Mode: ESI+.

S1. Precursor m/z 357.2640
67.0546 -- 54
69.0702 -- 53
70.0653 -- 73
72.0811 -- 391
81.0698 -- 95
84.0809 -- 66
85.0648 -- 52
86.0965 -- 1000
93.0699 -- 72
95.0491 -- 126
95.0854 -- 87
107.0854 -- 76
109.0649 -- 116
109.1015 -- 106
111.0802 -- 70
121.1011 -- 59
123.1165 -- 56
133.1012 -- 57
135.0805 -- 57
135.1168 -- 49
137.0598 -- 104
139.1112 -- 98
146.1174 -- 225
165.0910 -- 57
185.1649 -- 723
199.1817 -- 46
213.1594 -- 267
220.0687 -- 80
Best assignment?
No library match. No formula scored well. Small ions: 133.1012 C10H13+, 123.1165 C9H15+, 121.1011 C9H13+, 109.1015 C8H13+, 107.0854 C8H11+, 95.0854 C7H11+, 93.0699 C7H9+, 86.0965 C5H12N+, 84.0809 C5H10N+, 81.0698 C6H9+, 72.0811 C4H10N+, 70.0653 C4H8N+, 69.0702 C5H9+, 67.0546 C5H7+. Eluted at 2.9 min.

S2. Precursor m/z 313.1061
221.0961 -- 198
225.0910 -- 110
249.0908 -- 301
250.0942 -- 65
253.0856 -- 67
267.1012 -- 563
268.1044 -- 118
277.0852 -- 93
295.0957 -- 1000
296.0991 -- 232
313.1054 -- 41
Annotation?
C18H17O5+; most likely C18H16O5 as [M+H]+. No structure assigned. Estimated probability 0.89. Eluted at 2.9 min.
Assigned peaks: 313.1054: precursor; 295.0957: C18H15O4+ loss of H2O; 277.0852: C18H13O3+ loss of 2 H2O; 267.1012: C17H15O3+ loss of CH2O2; 253.0856: C16H13O3+ loss of C2H4O2; 249.0908: C17H13O2+ loss of CH2O2 + H2O; 225.0910: C15H13O2+ loss of C3H4O3; 221.0961: C16H13O+ loss of C2H4O4

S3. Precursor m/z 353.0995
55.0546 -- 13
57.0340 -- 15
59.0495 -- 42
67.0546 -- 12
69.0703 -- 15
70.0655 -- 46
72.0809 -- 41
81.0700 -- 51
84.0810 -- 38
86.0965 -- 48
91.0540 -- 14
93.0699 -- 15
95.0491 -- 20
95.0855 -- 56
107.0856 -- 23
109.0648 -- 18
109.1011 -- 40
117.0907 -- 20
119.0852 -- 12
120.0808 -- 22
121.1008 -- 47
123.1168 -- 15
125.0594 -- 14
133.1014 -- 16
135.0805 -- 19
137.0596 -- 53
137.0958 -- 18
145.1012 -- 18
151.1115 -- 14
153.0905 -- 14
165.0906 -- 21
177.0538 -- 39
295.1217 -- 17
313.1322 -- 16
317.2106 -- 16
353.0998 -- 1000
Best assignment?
The ion at 177.0538 would be the monomer if this is a proton-bound dimer. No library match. No formula scored well. Small ions: 145.1012 C11H13+, 133.1014 C10H13+, 123.1168 C9H15+, 121.1008 C9H13+, 120.0808 C8H10N+, 119.0852 C9H11+, 109.1011 C8H13+, 107.0856 C8H11+, 95.0855 C7H11+, 93.0699 C7H9+, 91.0540 C7H7+, 86.0965 C5H12N+, 84.0810 C5H10N+, 81.0700 C6H9+, 72.0809 C4H10N+, 70.0655 C4H8N+, 69.0703 C5H9+, 67.0546 C5H7+, 59.0495 C3H7O+, 57.0340 C3H5O+, 55.0546 C4H7+. Eluted at 2.9 min.

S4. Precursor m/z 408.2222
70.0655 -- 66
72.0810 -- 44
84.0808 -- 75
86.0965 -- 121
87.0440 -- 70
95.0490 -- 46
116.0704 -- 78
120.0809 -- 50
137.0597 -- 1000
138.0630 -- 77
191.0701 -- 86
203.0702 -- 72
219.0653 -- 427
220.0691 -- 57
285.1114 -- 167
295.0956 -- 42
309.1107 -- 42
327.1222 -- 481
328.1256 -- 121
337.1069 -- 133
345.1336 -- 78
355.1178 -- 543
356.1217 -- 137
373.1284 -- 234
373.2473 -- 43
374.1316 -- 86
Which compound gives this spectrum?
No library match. No formula scored well. Small ions: 116.0704 C5H10NO2+, 87.0440 C4H7O2+, 86.0965 C5H12N+, 84.0808 C5H10N+, 70.0655 C4H8N+. Eluted at 2.9 min.

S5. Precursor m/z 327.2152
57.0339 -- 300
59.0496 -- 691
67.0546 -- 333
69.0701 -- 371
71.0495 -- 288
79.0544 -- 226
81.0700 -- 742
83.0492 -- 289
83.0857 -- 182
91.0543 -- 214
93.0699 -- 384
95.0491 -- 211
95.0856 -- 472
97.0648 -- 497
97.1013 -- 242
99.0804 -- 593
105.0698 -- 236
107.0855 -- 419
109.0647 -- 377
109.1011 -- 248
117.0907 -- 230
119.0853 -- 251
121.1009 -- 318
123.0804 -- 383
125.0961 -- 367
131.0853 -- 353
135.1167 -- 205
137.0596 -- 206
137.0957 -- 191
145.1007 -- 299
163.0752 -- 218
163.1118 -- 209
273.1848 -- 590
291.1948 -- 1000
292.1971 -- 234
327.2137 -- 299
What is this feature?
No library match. No formula scored well. Neutral losses: 2 H2O to 291.1948, 3 H2O to 273.1848. Small ions: 145.1007 C11H13+, 135.1167 C10H15+, 131.0853 C10H11+, 121.1009 C9H13+, 119.0853 C9H11+, 109.1011 C8H13+, 107.0855 C8H11+, 105.0698 C8H9+, 97.1013 C7H13+, 95.0856 C7H11+, 93.0699 C7H9+, 91.0543 C7H7+, 83.0857 C6H11+, 81.0700 C6H9+, 79.0544 C6H7+, 71.0495 C4H7O+, 69.0701 C5H9+, 67.0546 C5H7+, 59.0496 C3H7O+, 57.0339 C3H5O+. Eluted at 2.9 min.

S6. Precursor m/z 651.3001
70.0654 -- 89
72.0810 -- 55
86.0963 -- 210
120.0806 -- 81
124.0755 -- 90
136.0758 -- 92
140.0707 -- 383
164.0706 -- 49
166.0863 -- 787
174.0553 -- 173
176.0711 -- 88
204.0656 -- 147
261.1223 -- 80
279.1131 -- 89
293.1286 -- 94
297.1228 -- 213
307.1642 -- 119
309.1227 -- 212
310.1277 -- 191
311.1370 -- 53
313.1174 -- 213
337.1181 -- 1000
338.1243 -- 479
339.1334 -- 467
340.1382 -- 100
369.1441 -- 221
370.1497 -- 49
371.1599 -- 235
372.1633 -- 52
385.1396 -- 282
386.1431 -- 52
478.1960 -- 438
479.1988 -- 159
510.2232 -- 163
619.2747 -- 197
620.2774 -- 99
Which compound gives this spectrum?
C34H43N4O9+; most likely C34H42N4O9 as [M+H]+. No structure assigned. Estimated probability 0.88. Eluted at 2.9 min.
Assigned peaks: 619.2747: C33H39N4O8+ loss of CH4O; 510.2232: C27H32N3O7+ loss of C7H11NO2; 478.1960: C26H28N3O6+ loss of C8H15NO3; 385.1396: C20H21N2O6+; 371.1599: C20H23N2O5+; 369.1441: C20H21N2O5+; 339.1334: C19H19N2O4+; 337.1181: C19H17N2O4+; 313.1174: C17H17N2O4+; 311.1370: C18H19N2O3+; 310.1277: C15H20NO6+; 309.1227: C18H17N2O3+; 307.1642: C16H23N2O4+; 297.1228: C17H17N2O3+; 293.1286: C18H17N2O2+; 279.1131: C17H15N2O2+; 261.1223: C14H17N2O3+; 204.0656: C11H10NO3+; 176.0711: C10H10NO2+; 174.0553: C10H8NO2+; 166.0863: C9H12NO2+; 164.0706: C9H10NO2+; 140.0707: C7H10NO2+; 136.0758: C8H10NO+; 124.0755: C7H10NO+; 120.0806: C8H10N+; 86.0963: C5H12N+; 72.0810: C4H10N+; 70.0654: C4H8N+

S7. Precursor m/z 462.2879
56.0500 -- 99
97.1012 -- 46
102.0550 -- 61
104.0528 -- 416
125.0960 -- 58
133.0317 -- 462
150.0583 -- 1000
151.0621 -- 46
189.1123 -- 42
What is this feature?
Ion formula probably C23H44NO6S+. Estimated probability 0.72. Eluted at 2.9 min.
Assigned peaks: 189.1123: C9H17O4+; 150.0583: C5H12NO2S+; 133.0317: C5H9O2S+; 125.0960: C8H13O+; 104.0528: C4H10NS+; 102.0550: C4H8NO2+; 97.1012: C7H13+; 56.0500: C3H6N+

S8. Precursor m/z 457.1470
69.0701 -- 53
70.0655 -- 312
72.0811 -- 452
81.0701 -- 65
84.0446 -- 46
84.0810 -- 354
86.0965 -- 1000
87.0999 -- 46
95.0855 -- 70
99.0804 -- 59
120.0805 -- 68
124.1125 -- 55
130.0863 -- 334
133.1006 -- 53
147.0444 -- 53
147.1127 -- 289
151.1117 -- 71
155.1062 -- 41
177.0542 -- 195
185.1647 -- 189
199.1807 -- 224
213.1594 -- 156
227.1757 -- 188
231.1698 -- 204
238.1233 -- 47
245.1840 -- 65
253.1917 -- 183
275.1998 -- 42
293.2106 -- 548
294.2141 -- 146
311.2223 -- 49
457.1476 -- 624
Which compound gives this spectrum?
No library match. No formula scored well. Small ions: 147.1127 C6H15N2O2+, 133.1006 C10H13+, 124.1125 C8H14N+, 120.0805 C8H10N+, 95.0855 C7H11+, 86.0965 C5H12N+, 84.0810 C5H10N+, 81.0701 C6H9+, 72.0811 C4H10N+, 70.0655 C4H8N+, 69.0701 C5H9+. Eluted at 2.9 min.

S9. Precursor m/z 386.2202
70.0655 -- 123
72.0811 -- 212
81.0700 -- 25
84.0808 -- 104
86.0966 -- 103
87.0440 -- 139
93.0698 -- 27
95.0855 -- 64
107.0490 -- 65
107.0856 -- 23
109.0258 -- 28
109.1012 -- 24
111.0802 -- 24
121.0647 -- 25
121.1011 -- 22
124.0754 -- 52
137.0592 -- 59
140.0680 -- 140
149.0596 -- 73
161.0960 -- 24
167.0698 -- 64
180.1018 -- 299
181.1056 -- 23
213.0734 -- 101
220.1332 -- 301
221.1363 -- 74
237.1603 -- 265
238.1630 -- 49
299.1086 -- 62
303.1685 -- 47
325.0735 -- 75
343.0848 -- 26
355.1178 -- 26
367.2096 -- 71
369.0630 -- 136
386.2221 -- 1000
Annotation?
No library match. No formula scored well. Small ions: 121.1011 C9H13+, 109.1012 C8H13+, 107.0856 C8H11+, 95.0855 C7H11+, 93.0698 C7H9+, 87.0440 C4H7O2+, 86.0966 C5H12N+, 84.0808 C5H10N+, 81.0700 C6H9+, 72.0811 C4H10N+, 70.0655 C4H8N+. Eluted at 2.9 min.

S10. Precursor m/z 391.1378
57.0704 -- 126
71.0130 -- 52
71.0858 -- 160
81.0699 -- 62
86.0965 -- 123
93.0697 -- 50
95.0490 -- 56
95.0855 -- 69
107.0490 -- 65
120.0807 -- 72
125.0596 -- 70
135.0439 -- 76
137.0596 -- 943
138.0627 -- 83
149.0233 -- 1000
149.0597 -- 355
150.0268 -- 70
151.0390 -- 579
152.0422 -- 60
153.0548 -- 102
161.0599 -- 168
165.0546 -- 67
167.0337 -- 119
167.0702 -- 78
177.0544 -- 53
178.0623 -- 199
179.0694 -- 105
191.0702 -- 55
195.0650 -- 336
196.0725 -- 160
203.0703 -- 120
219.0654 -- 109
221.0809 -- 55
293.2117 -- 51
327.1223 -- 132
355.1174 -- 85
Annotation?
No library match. No formula scored well. Neutral losses: CH2O2 + H2O to 327.1223. Small ions: 120.0807 C8H10N+, 95.0855 C7H11+, 93.0697 C7H9+, 86.0965 C5H12N+, 81.0699 C6H9+, 71.0858 C5H11+, 71.0130 C3H3O2+, 57.0704 C4H9+. Eluted at 2.9 min.

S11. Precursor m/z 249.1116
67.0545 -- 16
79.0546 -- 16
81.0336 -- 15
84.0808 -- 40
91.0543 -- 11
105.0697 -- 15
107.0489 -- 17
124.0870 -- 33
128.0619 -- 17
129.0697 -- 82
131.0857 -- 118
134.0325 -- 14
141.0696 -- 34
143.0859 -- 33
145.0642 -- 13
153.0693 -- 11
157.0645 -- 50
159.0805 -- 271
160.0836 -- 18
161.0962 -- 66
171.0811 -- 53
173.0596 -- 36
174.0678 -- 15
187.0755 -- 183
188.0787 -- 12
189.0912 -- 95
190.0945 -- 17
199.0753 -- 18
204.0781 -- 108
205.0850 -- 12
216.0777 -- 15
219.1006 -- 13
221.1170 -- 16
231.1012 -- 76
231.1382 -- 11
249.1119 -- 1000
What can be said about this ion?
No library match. No formula scored well. Neutral losses: H2O to 231.1012, C2H4O2 to 189.0912. Small ions: 143.0859 C11H11+, 141.0696 C11H9+, 131.0857 C10H11+, 129.0697 C10H9+, 105.0697 C8H9+, 84.0808 C5H10N+, 79.0546 C6H7+, 67.0545 C5H7+. Eluted at 2.9 min.

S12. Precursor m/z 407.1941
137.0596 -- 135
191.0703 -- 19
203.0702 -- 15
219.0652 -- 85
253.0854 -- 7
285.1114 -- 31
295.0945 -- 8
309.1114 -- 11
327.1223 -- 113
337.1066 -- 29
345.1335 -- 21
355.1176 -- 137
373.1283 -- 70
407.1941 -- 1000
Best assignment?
C22H28N2NaO4+; most likely C22H28N2O4 as [M+Na]+. No structure assigned. Another ion of the same compound would help confirm this. Estimated probability 0.83. Eluted at 2.9 min.
Assigned peaks: 407.1941: precursor; 253.0854: C16H13O3+ loss of C6H15N2NaO; 219.0652: C12H11O4+ loss of C10H17N2Na; 203.0702: C12H11O3+; 191.0703: C11H11O3+; 137.0596: C8H9O2+

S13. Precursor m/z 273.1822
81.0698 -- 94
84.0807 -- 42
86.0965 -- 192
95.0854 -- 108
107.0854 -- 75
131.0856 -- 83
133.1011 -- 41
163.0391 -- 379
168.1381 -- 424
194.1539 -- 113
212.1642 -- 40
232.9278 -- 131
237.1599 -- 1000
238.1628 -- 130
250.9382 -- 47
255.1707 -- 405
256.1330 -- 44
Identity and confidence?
C13H25N2O4+; most likely C13H24N2O4 as [M+H]+. No structure assigned. A better scan would help confirm this. Estimated probability 0.73. Eluted at 2.9 min.
Assigned peaks: 255.1707: C13H23N2O3+ loss of H2O; 237.1599: C13H21N2O2+ loss of 2 H2O; 212.1642: C12H22NO2+ loss of CH3NO2; 194.1539: C12H20NO+ loss of CH5NO3; 168.1381: C10H18NO+ loss of C3H7NO3; 133.1011: C10H13+ loss of C3H12N2O4; 131.0856: C10H11+ loss of C3H14N2O4; 107.0854: C8H11+ loss of C5H14N2O4; 95.0854: C7H11+ loss of C6H14N2O4; 86.0965: C5H12N+ loss of C8H13NO4; 84.0807: C5H10N+ loss of C8H15NO4; 81.0698: C6H9+ loss of C7H16N2O4

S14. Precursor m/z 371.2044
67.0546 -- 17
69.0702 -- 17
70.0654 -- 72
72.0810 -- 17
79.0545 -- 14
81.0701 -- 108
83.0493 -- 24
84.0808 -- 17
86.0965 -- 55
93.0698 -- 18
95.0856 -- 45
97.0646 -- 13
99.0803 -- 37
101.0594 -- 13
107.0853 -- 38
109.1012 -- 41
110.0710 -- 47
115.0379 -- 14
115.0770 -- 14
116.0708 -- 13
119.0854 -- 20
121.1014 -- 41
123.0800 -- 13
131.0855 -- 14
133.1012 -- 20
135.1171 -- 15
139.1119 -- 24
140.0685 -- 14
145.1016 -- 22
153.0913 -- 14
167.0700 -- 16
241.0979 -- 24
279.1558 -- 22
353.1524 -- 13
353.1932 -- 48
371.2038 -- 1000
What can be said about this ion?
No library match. No formula scored well. Neutral losses: H2O to 353.1932. Small ions: 145.1016 C11H13+, 135.1171 C10H15+, 133.1012 C10H13+, 131.0855 C10H11+, 121.1014 C9H13+, 119.0854 C9H11+, 116.0708 C5H10NO2+, 109.1012 C8H13+, 107.0853 C8H11+, 95.0856 C7H11+, 93.0698 C7H9+, 86.0965 C5H12N+, 84.0808 C5H10N+, 81.0701 C6H9+, 79.0545 C6H7+, 72.0810 C4H10N+, 70.0654 C4H8N+, 69.0702 C5H9+, 67.0546 C5H7+. Eluted at 2.9 min.

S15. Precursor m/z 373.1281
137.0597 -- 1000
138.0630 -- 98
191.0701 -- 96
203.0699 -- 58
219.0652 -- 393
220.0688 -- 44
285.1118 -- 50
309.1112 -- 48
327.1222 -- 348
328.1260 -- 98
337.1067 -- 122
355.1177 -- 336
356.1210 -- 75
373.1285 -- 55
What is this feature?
C20H21O7+; most likely C20H20O7 as [M+H]+. No structure assigned. Estimated probability 0.86. Eluted at 2.9 min.
Assigned peaks: 373.1285: precursor; 355.1177: C20H19O6+ loss of H2O; 337.1067: C20H17O5+ loss of 2 H2O; 327.1222: C19H19O5+ loss of CH2O2; 309.1112: C19H17O4+ loss of CH2O2 + H2O; 285.1118: C17H17O4+ loss of C3H4O3; 219.0652: C12H11O4+ loss of C8H10O3; 203.0699: C12H11O3+ loss of C8H10O4; 191.0701: C11H11O3+ loss of C9H10O4; 137.0597: C8H9O2+

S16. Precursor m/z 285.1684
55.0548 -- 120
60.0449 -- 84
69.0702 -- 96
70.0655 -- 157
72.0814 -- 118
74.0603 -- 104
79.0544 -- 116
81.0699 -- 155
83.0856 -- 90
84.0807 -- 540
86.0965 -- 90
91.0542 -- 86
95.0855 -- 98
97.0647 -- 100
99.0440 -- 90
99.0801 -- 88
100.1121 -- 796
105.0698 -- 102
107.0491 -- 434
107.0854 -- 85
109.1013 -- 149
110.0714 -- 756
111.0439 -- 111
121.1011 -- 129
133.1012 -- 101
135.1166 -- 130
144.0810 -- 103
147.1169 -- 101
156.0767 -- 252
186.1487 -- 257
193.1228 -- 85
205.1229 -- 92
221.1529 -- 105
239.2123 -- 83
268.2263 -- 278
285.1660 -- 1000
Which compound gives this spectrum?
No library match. No formula scored well. Neutral losses: CH2O2 + H2O to 221.1529. Small ions: 147.1169 C11H15+, 144.0810 C10H10N+, 135.1166 C10H15+, 133.1012 C10H13+, 121.1011 C9H13+, 109.1013 C8H13+, 107.0854 C8H11+, 105.0698 C8H9+, 100.1121 C6H14N+, 95.0855 C7H11+, 91.0542 C7H7+, 86.0965 C5H12N+, 84.0807 C5H10N+, 83.0856 C6H11+, 81.0699 C6H9+, 79.0544 C6H7+, 74.0603 C3H8NO+, 72.0814 C4H10N+, 70.0655 C4H8N+, 69.0702 C5H9+, 60.0449 C2H6NO+, 55.0548 C4H7+. Eluted at 2.9 min.

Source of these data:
Source: Mus musculus
Instrument: Q Exactive
Material: feces
Method: C18 UHPLC, Q Exactive, positive mode
Strain: C57BL/6N
Dataset: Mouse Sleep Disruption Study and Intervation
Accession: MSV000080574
